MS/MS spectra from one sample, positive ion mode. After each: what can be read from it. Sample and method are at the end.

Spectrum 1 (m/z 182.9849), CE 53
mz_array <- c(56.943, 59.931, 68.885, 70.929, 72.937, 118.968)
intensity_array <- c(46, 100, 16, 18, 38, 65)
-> Likely inorganic or metal-containing ion. RT 17.0 min.

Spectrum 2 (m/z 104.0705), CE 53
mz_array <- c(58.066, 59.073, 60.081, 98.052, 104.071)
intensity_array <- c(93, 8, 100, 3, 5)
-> C4H10NO2+; most likely C4H9NO2 as [M+H]+. No structure assigned. The spectrum may be mixed. RT 17.0 min.
Assigned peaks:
58.066 C3H8N+
60.081 C3H10N+
104.071 C4H10NO2+ (precursor)

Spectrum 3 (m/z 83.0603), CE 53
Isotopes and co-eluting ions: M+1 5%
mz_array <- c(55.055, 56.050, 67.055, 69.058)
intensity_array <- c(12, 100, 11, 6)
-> Ion formula C4H7N2+; adduct and structure open. A better scan would help confirm this. RT 17.0 min.
Assigned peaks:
56.050 C3H6N+

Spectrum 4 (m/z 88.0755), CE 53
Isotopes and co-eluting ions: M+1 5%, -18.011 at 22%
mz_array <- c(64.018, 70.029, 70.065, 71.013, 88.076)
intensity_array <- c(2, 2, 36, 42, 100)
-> Ion formula C4H10NO+; adduct and structure open. May be an in-source fragment. RT 17.0 min.

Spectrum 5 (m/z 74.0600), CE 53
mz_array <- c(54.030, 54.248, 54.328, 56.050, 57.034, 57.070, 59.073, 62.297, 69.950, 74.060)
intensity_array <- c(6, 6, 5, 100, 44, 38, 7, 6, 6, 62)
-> [M+H]+ of C3H7NO; best candidate, uncertain: Aminoacetone, CC(=O)CN. The spectrum may be mixed. RT 17.0 min.
Ranked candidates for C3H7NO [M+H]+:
50% Aminoacetone, CC(=O)CN
50% none of these
Assigned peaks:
56.050 C3H6N+
57.034 C3H5O+
74.060 C3H8NO+ (precursor)

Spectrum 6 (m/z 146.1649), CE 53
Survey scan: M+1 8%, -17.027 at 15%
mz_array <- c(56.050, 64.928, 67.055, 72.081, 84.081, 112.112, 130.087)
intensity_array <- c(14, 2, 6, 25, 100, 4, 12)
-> Likely spermidine, NCCCCNCCCN (C7H19N3, [M+H]+). Some main peaks are unassigned, so the spectrum may be mixed. RT 17.0 min.

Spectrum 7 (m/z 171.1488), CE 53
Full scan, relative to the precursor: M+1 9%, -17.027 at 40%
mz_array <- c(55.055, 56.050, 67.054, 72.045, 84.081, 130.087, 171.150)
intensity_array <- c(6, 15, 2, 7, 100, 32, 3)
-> C9H19N2O+; most likely C9H18N2O as [M+H]+. No structure assigned. RT 17.0 min.
Ranked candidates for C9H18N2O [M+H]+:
22% 3-Cyclohexyl-1,1-dimethylurea, CN(C)C(=O)NC1CCCCC1
78% none of these
Assigned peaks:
55.055 C4H7+
56.050 C3H6N+
72.045 C3H6NO+
84.081 C5H10N+
171.150 C9H19N2O+ (precursor)

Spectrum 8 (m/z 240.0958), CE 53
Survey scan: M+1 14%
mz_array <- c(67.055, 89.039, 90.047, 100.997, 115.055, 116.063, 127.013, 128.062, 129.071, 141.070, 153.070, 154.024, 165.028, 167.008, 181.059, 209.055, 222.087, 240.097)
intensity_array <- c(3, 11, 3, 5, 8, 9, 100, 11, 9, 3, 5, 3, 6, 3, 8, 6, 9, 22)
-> Ion formula C13H17ClNO+; adduct and structure open. What was isolated is the M+2 isotope of that ion. RT 17.1 min.

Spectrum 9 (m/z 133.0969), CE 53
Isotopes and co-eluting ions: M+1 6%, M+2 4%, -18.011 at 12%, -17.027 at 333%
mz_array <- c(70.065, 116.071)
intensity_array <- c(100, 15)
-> [M+H]+ of C5H12N2O2; best candidate, uncertain: Ornithine, NCCCC(N)C(=O)O. RT 17.1 min.
Ranked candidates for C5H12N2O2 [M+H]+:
67% Ornithine, NCCCC(N)C(=O)O
33% none of these
Assigned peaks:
70.065 C4H8N+
116.071 C5H10NO2+

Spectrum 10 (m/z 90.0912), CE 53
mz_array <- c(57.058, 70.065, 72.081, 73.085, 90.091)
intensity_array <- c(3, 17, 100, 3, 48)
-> [M+H]+ of C4H11NO; best candidate, uncertain: Dimethylethanolamine, CN(C)CCO. The spectrum may be mixed. RT 17.1 min.
Ranked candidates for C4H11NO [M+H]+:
67% Dimethylethanolamine, CN(C)CCO
4% 3-aminobutan-2-ol, CC(N)C(C)O
29% none of these
Assigned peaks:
72.081 C4H10N+
90.091 C4H12NO+ (precursor)

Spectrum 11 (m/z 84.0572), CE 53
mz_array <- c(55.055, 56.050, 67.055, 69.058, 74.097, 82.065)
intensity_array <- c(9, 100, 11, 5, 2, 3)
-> Formula: undetermined. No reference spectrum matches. The spectrum may be mixed. RT 17.1 min.

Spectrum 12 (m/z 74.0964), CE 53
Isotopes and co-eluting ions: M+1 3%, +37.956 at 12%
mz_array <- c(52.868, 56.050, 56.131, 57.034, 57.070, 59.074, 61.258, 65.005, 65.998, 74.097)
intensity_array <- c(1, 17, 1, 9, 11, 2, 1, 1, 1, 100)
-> Best ion formula, uncertain: C4H12N+. RT 17.1 min.

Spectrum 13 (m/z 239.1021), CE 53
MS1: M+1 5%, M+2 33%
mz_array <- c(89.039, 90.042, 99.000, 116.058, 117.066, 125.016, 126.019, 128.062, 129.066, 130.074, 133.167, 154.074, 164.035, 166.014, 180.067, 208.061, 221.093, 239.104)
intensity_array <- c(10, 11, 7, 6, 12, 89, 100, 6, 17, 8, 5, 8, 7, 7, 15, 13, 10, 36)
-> Ion formula C13H17ClNO+; adduct and structure open. What was isolated is the M+1 isotope of that ion. RT 17.1 min.

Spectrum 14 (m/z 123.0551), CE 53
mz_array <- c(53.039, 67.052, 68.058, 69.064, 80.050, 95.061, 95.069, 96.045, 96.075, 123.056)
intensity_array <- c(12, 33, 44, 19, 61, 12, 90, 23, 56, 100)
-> Ion formula C6H7N2O+; adduct and structure open. The spectrum may be mixed. RT 17.2 min.

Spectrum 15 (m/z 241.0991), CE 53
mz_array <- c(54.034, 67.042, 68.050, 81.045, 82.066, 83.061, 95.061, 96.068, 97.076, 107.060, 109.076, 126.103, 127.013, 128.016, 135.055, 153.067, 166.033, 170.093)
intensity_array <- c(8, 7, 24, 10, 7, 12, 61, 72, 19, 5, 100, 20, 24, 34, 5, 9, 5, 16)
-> Formula: undetermined. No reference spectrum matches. The spectrum may be mixed. RT 17.2 min.

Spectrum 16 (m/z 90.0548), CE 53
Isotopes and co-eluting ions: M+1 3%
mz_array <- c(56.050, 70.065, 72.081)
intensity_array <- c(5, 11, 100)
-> Ion formula C3H8NO2+; adduct and structure open. Some main peaks are unassigned, so the spectrum may be mixed. RT 17.2 min.

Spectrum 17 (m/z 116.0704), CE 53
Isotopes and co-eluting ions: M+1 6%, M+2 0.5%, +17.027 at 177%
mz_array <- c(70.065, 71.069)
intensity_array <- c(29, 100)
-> C5H10NO2+; most likely C5H9NO2 as [M+H]+. No structure assigned. Some main peaks are unassigned, so the spectrum may be mixed. RT 17.2 min.

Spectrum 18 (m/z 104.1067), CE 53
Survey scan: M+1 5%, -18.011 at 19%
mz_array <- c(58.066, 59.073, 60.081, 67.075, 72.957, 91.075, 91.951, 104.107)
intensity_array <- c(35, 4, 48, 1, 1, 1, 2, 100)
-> [M]+ of C5H14NO; best candidate, uncertain: Choline, C[N+](C)(C)CCO. RT 17.3 min.
Ranked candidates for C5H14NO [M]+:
58% Choline, C[N+](C)(C)CCO
42% none of these
Assigned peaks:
58.066 C3H8N+
60.081 C3H10N+
104.107 C5H14NO+ (precursor)

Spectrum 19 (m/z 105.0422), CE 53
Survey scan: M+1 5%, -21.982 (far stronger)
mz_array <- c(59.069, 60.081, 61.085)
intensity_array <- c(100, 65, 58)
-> Best ion formula, uncertain: C4H6N2Na+. Another ion of the same compound would help confirm this. RT 17.3 min.

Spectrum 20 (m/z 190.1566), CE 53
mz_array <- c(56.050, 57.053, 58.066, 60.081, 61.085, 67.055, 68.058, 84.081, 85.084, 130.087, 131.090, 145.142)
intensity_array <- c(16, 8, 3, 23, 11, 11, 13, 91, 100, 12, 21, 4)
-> Formula: undetermined. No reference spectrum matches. The spectrum may be mixed. RT 17.3 min.

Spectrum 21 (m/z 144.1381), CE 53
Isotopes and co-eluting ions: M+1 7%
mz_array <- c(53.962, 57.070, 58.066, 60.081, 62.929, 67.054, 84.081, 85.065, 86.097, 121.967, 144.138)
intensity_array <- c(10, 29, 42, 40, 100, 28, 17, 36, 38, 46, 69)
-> Ion formula C8H18NO+; adduct and structure open. RT 17.3 min.
Ranked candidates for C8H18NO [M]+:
8% N,N,N-trimethyl-N-(4-oxopentyl)ammonium, CC(=O)CCC[N+](C)(C)C
6% C=C(C)C(O)C[N+](C)(C)C (in silico)
5% (2-cyclopropyl-2-hydroxyethyl)-trimethylazanium, C[N+](C)(C)CC(O)C1CC1
5% CC=CC(O)C[N+](C)(C)C (in silico)
3% trimethyl(5-oxopentyl)azanium, C[N+](C)(C)CCCCC=O
73% none of these
Assigned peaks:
57.070 C4H9+
58.066 C3H8N+
60.081 C3H10N+
67.054 C5H7+
84.081 C5H10N+
85.065 C5H9O+
86.097 C5H12N+
144.138 C8H18NO+ (precursor)

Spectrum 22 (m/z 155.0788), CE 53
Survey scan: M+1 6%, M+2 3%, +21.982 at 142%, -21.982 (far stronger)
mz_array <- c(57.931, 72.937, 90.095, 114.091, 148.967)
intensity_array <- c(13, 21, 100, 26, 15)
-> Ion formula C5H12N2NaO2+; adduct and structure open. Another ion of the same compound would help confirm this. Some main peaks are unassigned, so the spectrum may be mixed. RT 17.3 min.

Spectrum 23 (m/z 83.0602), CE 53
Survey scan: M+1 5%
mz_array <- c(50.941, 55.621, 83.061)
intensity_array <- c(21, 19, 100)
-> Ion formula C4H7N2+; adduct and structure open. A better scan would help confirm this. RT 17.3 min.

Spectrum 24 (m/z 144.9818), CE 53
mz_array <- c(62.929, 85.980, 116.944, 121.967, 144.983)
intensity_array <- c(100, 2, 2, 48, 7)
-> Likely inorganic or metal-containing ion. RT 17.3 min.

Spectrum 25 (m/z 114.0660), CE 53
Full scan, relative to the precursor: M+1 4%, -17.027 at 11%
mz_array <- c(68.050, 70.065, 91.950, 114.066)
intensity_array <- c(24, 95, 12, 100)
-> C4H8N3O+; most likely C4H7N3O as [M+H]+. No structure assigned. RT 17.3 min.

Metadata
Organism or sample type: Rattus norvegicus
Acquired on: Thermo Q Exactive Orbitrap
Sample metadata: material: serum; dose: 15 mg/kg/day; treatment: fluoxetine; time: 3 weeks treatment; health: control (group housed); group: Control
Title: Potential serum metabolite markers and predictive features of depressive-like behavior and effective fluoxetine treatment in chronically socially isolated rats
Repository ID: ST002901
